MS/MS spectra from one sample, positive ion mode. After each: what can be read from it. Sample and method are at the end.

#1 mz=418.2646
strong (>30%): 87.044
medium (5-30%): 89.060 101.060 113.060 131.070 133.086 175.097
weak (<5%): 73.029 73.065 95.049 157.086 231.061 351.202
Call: Tentatively COC(O)COCCOCCOCCOCCOCCOCCOCCO or a related isomer (C17H36O10, [M+NH4]+). Estimated probability 0.50. Observed at 2.0 min.
Annotated peaks: 175.097 C8H15O4+ | 133.086 C6H13O3+ | 131.070 C6H11O3+ | 113.060 C6H9O2+ | 101.060 C5H9O2+ | 89.060 C4H9O2+ | 87.044 C4H7O2+ | 73.029 C3H5O2+
Candidates for C17H36O10 [M+NH4]+, with the chance of each: COC(O)COCCOCCOCCOCCOCCOCCOCCO: 0.17 | other: 0.83

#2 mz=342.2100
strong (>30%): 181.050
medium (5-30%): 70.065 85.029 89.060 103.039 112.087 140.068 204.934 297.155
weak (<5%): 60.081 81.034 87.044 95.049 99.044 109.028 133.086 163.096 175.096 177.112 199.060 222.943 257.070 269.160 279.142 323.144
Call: Best ion formula, uncertain: C14H32NO8+. A better scan would help confirm this. Estimated probability 0.56. Observed at 1.5 min.
Annotated peaks: 297.155 C12H25O8+ (C2H7N lost) | 181.050 C9H9O4+ (C5H23NO4 lost) | 103.039 C4H7O3+ | 89.060 C4H9O2+ | 87.044 C4H7O2+ | 85.029 C4H5O2+ | 81.034 C5H5O+

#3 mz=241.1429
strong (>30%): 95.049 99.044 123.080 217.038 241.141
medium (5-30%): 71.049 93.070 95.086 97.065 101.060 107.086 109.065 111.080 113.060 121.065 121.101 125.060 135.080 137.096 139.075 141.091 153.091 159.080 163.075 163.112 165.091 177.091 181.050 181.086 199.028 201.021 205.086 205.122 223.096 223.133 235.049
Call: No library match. Formula: undetermined. Mass differences fit H2O to 223.133, 2 H2O to 205.122, C6H10O4 to 95.086. Fragments with one fitting formula: 121.065 C8H9O+, 109.065 C7H9O+, 107.086 C8H11+, 101.060 C5H9O2+, 99.044 C5H7O2+, 95.086 C7H11+, 95.049 C6H7O+, 93.070 C7H9+, 71.049 C4H7O+. Observed at 1.8 min.

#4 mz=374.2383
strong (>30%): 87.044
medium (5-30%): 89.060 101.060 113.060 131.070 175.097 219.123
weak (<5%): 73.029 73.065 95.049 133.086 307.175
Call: Best ion formula, uncertain: C15H36NO9+. Estimated probability 0.66. Observed at 1.9 min.
Annotated peaks: 307.175 C14H27O7+ (CH9NO2 lost) | 175.097 C8H15O4+ (C7H21NO5 lost) | 133.086 C6H13O3+ | 131.070 C6H11O3+ | 113.060 C6H9O2+ | 101.060 C5H9O2+ | 89.060 C4H9O2+ | 87.044 C4H7O2+
Candidates for C15H32O9 [M+NH4]+, with the chance of each: COC(O)COCCOCCOCCOCCOCCOCCO: 0.41 | other: 0.59

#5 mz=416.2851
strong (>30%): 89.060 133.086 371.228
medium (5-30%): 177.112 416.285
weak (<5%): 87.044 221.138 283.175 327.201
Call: C18H42NO9+; most likely C18H38O9 as [M+NH4]+. No structure assigned. Class: Organooxygen compounds. Estimated probability 0.84. Observed at 1.9 min.
Annotated peaks: 416.285 C18H42NO9+ (precursor) | 371.228 C16H35O9+ (C2H7N lost) | 177.112 C8H17O4+ | 133.086 C6H13O3+ | 89.060 C4H9O2+
Candidates for C18H38O9 [M+NH4]+, with the chance of each: 3,6,9,12,15,18,21,24-octaoxahexacosan-1-ol, CCOCCOCCOCCOCCOCCOCCOCCOCCO: 0.41 | other: 0.59

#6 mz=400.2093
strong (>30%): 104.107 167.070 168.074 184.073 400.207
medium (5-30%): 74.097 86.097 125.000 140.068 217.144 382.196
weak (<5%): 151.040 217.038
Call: Tentatively the lipid LPC 8:0;O (C16H34NO8P, [M+H]+). Estimated probability 0.59. Observed at 1.8 min.
Annotated peaks: 400.207 C16H35NO8P+ (precursor) | 217.144 C11H21O4+ (C5H14NO4P lost) | 184.073 C5H15NO4P+ | 167.070 C9H11O3+ | 151.040 C8H7O3+ | 125.000 C2H6O4P+ | 104.107 C5H14NO+ | 86.097 C5H12N+ | 74.097 C4H12N+

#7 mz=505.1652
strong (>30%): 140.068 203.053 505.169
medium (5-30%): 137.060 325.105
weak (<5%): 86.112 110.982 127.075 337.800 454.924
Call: Tentatively Hovetrichoside A, COc1cc(C(CO)C(OC2OC(CO)C(O)C(O)C2O)c2ccc(O)c(OC)c2)ccc1O or a related isomer (C23H30O11, [M+Na]+). Class: Stilbenes. Estimated probability 0.59. Observed at 1.6 min.
Annotated peaks: 505.169 C23H30NaO11+ (precursor) | 325.105 C17H18NaO5+ (C6H12O6 lost) | 203.053 C6H12NaO6+ | 137.060 C8H9O2+
Candidates for C23H30O11 [M+Na]+, with the chance of each: Hovetrichoside A, COc1cc(C(CO)C(OC2OC(CO)C(O)C(O)C2O)c2ccc(O)c(OC)c2)ccc1O: 0.59 | other: 0.41

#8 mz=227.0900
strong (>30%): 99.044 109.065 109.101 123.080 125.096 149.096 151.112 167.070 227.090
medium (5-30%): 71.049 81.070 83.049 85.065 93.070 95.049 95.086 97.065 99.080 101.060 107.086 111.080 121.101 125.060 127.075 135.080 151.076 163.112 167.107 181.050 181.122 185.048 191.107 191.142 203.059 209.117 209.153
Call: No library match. Candidate ion formulas, none certain: C9H16NaO5+ 0.11. Fragments with one fitting formula: 149.096 C10H13O+, 109.101 C8H13+, 109.065 C7H9O+, 107.086 C8H11+, 95.086 C7H11+, 95.049 C6H7O+, 93.070 C7H9+, 83.049 C5H7O+, 81.070 C6H9+, 71.049 C4H7O+. Observed at 1.5 min.

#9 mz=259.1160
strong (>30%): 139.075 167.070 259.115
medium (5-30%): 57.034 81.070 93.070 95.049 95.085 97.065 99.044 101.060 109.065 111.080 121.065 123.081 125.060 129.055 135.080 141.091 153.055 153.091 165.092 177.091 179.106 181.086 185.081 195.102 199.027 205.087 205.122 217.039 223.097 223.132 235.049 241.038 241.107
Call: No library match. Formula: undetermined. Mass differences fit H2O to 241.107. Fragments with one fitting formula: 153.055 C8H9O3+, 125.060 C7H9O2+, 121.065 C8H9O+, 111.080 C7H11O+, 109.065 C7H9O+, 101.060 C5H9O2+, 99.044 C5H7O2+, 97.065 C6H9O+, 95.085 C7H11+, 95.049 C6H7O+, 93.070 C7H9+, 81.070 C6H9+, 57.034 C3H5O+. Observed at 1.7 min.

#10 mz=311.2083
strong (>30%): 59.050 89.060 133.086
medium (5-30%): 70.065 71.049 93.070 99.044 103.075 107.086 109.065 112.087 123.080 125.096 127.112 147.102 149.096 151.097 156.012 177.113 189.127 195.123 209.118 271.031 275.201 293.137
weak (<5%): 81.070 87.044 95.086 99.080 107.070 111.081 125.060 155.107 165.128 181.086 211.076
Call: Best ion formula, uncertain: C14H31O7+. Estimated probability 0.64. Observed at 2.1 min.
Annotated peaks: 209.118 C12H17O3+ (C2H14O4 lost) | 195.123 C8H19O5+ (C6H12O2 lost) | 177.113 C8H17O4+ (C6H14O3 lost) | 165.128 C11H17O+ (C3H14O6 lost) | 155.107 C9H15O2+ (C5H16O5 lost) | 151.097 C6H15O4+ (C8H16O3 lost) | 149.096 C10H13O+ (C4H18O6 lost) | 147.102 C7H15O3+ (C7H16O4 lost) | 133.086 C6H13O3+ (C8H18O4 lost) | 127.112 C8H15O+ (C6H16O6 lost) | 125.060 C7H9O2+ (C7H22O5 lost) | 111.081 C7H11O+ | 109.065 C7H9O+ | 107.086 C8H11+ | 107.070 C4H11O3+ | 103.075 C5H11O2+ | 99.080 C6H11O+ | 99.044 C5H7O2+ | 95.086 C7H11+ | 93.070 C7H9+ | 89.060 C4H9O2+ | 87.044 C4H7O2+ | 71.049 C4H7O+ | 59.050 C3H7O+

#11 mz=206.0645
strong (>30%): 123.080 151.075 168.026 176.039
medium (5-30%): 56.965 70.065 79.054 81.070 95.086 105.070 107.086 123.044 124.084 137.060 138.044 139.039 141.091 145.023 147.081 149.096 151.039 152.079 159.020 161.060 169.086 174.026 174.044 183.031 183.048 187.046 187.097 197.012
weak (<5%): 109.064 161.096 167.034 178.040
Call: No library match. Formula: undetermined. Fragments with one fitting formula: 107.086 C8H11+, 105.070 C8H9+, 81.070 C6H9+, 79.054 C6H7+, 70.065 C4H8N+. Observed at 1.6 min.

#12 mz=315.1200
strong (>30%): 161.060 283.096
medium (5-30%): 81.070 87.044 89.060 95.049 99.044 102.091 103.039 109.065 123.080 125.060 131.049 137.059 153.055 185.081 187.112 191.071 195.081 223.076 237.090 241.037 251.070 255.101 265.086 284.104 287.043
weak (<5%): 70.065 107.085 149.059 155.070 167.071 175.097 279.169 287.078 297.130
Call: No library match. Formula: undetermined. Fragments with one fitting formula: 153.055 C8H9O3+, 125.060 C7H9O2+, 103.039 C4H7O3+, 102.091 C5H12NO+, 99.044 C5H7O2+, 95.049 C6H7O+, 89.060 C4H9O2+, 87.044 C4H7O2+, 81.070 C6H9+. Observed at 1.7 min.

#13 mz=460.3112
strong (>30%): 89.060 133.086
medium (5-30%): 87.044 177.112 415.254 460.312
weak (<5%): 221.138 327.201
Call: [M+NH4]+ of C20H42O10; best candidate, uncertain: PEG-10EO, CCOCCOCCOCCOCCOCCOCCOCCOCCOCCO. Class: Organooxygen compounds. Estimated probability 0.55. Observed at 2.1 min.
Annotated peaks: 460.312 C20H46NO10+ (precursor) | 415.254 C18H39O10+ (C2H7N lost) | 221.138 C10H21O5+ | 177.112 C8H17O4+ | 133.086 C6H13O3+ | 89.060 C4H9O2+ | 87.044 C4H7O2+
Candidates for C20H42O10 [M+NH4]+, with the chance of each: PEG-10EO, CCOCCOCCOCCOCCOCCOCCOCCOCCOCCO: 0.55 | other: 0.45

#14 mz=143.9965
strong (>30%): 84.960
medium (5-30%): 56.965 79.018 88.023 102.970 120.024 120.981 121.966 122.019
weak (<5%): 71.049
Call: Likely inorganic or metal-containing ion. A better scan would help confirm this. Estimated probability 0.77. Observed at 1.5 min.

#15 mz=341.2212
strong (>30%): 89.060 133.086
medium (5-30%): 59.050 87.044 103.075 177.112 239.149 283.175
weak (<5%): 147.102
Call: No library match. Formula: undetermined. Fragments with one fitting formula: 103.075 C5H11O2+, 89.060 C4H9O2+, 87.044 C4H7O2+, 59.050 C3H7O+. Observed at 2.0 min.

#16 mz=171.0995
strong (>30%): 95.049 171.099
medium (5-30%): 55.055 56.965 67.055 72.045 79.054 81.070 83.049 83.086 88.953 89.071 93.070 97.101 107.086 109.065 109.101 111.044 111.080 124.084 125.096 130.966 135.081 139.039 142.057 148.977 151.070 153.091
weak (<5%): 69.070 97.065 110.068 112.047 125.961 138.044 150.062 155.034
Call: Best ion formula, uncertain: C7H16NaO3+. Another ion of the same compound would help confirm this. Observed at 1.5 min.

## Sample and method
Organism or sample type: Homo sapiens
Acquired on: Q Exactive
Run details: clinical group: healthy; material: anal region; extract: ethanol-water (9:1); method: C18 positive ESI, Q Exactive
Data set: Amerindians UrbanizationGradient
Tags: feces, urine, skin, urban
